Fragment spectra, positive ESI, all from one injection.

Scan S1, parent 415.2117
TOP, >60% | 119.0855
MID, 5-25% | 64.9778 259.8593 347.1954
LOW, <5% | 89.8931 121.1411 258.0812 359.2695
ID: Ion formula probably C24H31O6+. Confidence 0.82. RT 450 s.
Peak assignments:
  119.0855 C9H11+
Structure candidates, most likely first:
  Schizandrin, COc1cc2c(c(OC)c1OC)-c1c(cc(OC)c(OC)c1OC)CC(C)(O)C(C)C2 as [M+H-H2O]+ 0.30
  Dimethyldibenzylidene sorbitol, Cc1ccc(C2OC3COC(c4ccc(C)c(C)c4)OC3C(C(O)CO)O2)cc1C as [M+H]+ 0.08
  CCc1ccc(C2OC3COC(c4ccc(CC)cc4)OC3C(C(O)CO)O2)cc1 as [M+H]+ 0.03
  not listed 0.59

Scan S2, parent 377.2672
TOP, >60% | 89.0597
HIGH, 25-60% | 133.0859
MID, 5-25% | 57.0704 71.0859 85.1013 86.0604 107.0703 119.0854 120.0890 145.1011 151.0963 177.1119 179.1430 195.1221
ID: Low-mass fragments fit 151.0963 C6H15O4+, 145.1011 C11H13+, 133.0859 C6H13O3+, 119.0854 C9H11+, 107.0703 C4H11O3+, 89.0597 C4H9O2+, 86.0604 C4H8NO+, 85.1013 C6H13+, 71.0859 C5H11+, 57.0704 C4H9+. RT 456 s.

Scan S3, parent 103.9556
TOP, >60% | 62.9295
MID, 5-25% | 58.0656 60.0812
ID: Unassigned. RT 502 s.

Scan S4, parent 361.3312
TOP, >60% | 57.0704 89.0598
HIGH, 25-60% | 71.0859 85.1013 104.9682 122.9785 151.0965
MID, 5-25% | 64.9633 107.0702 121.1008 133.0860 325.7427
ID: Tentatively 2-[2-(2-pentadecoxyethoxy)ethoxy]ethanol, CCCCCCCCCCCCCCCOCCOCCOCCO or a related isomer (C21H44O4, [M+H]+). Class: Organooxygen compounds. Confidence 0.51. RT 503 s.
Peak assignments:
  151.0965 C6H15O4+
  121.1008 C9H13+
  107.0702 C4H11O3+
  85.1013 C6H13+
  71.0859 C5H11+
  57.0704 C4H9+
Structure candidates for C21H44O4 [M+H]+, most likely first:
  2-[2-(2-pentadecoxyethoxy)ethoxy]ethanol, CCCCCCCCCCCCCCCOCCOCCOCCO 0.51
  not listed 0.49

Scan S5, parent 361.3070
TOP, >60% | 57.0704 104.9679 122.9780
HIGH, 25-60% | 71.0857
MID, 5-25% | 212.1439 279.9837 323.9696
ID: Low-mass fragments fit 71.0857 C5H11+, 57.0704 C4H9+. RT 508 s.

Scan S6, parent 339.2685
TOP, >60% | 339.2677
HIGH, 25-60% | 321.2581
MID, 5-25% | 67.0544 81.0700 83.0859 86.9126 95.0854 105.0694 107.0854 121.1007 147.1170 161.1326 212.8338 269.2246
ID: Ion formula probably C24H35O+. Confidence 0.65. RT 520 s.
Peak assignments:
  339.2677 precursor
  321.2581 C24H33+
  161.1326 C12H17+
  147.1170 C11H15+
  121.1007 C9H13+
  107.0854 C8H11+
  105.0694 C8H9+
  95.0854 C7H11+
  83.0859 C6H11+
  81.0700 C6H9+
  67.0544 C5H7+

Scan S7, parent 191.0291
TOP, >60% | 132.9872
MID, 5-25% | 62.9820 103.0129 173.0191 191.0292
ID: Likely inorganic or metal-containing ion. Confidence 0.80. RT 534 s.

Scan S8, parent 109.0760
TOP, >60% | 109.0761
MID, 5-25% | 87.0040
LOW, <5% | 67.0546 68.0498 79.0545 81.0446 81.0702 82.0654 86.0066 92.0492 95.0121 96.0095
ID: C6H9N2+; most likely C6H8N2 as [M+H]+. No structure assigned. RT 537 s.

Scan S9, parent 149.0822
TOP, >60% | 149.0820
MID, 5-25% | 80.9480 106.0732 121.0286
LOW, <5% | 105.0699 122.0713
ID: Composition C7H9N4+; not identified further. A better scan would help confirm this. RT 537 s.

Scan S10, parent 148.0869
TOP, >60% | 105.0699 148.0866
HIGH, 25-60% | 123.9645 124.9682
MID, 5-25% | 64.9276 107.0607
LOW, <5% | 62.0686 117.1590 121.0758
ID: C8H10N3+; most likely C8H9N3 as [M+H]+. No structure assigned. RT 538 s.

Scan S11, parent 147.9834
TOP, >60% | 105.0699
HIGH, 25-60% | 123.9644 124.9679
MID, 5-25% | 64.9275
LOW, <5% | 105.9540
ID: Likely inorganic or metal-containing ion. Confidence 0.80. RT 544 s.

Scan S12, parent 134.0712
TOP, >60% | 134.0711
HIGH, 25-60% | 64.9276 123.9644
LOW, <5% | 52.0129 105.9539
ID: Composition C7H8N3+; not identified further. RT 546 s.

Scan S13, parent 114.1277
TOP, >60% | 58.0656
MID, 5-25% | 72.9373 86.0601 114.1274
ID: C7H16N+; most likely C7H15N as [M+H]+. No structure assigned. Confidence 0.86. RT 547 s.
Peak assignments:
  114.1274 precursor
  58.0656 C3H8N+

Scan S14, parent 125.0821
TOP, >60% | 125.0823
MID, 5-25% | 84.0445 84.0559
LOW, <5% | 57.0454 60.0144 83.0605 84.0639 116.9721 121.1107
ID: Low-mass fragments fit 84.0559 C3H6N3+, 84.0445 C4H6NO+, 83.0605 C4H7N2+. RT 550 s.

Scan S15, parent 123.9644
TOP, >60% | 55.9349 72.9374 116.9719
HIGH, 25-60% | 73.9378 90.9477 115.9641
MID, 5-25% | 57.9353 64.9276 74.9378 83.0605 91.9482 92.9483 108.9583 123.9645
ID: Likely inorganic or metal-containing ion. Confidence 0.80. RT 716 s.

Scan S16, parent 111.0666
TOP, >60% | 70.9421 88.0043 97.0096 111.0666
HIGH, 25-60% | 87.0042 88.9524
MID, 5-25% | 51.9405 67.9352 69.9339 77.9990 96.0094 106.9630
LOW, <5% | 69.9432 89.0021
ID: Ion formula probably C4H7N4+. Some main peaks are unassigned, so the spectrum may be mixed. RT 732 s.

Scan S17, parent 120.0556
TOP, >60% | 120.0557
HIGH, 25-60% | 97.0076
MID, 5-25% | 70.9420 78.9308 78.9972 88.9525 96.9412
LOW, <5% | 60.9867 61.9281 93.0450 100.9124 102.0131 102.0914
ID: Ion formula probably C6H6N3+. The call may need more than this one scan. RT 732 s.

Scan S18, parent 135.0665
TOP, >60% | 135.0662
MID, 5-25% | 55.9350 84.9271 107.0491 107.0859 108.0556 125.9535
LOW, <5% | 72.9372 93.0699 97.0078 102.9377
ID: Ion formula probably C6H7N4+. A better scan would help confirm this. RT 733 s.

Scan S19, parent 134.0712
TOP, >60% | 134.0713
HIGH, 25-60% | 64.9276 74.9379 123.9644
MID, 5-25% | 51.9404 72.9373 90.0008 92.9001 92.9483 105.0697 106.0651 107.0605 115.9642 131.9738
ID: Likely inorganic or metal-containing ion. Confidence 0.80. RT 733 s.

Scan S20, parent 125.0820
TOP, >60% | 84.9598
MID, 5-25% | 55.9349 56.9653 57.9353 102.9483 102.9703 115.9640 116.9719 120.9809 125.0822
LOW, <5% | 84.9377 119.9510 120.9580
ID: Likely inorganic or metal-containing ion. A better scan would help confirm this. Confidence 0.78. RT 734 s.

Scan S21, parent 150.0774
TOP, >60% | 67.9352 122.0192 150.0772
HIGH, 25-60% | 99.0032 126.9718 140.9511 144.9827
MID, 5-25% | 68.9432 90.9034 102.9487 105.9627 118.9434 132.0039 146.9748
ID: Likely inorganic or metal-containing ion. A better scan would help confirm this. Confidence 0.78. RT 735 s.

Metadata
Source given for the study: environmental samples
Mass spectrometer: Q Exactive
Method: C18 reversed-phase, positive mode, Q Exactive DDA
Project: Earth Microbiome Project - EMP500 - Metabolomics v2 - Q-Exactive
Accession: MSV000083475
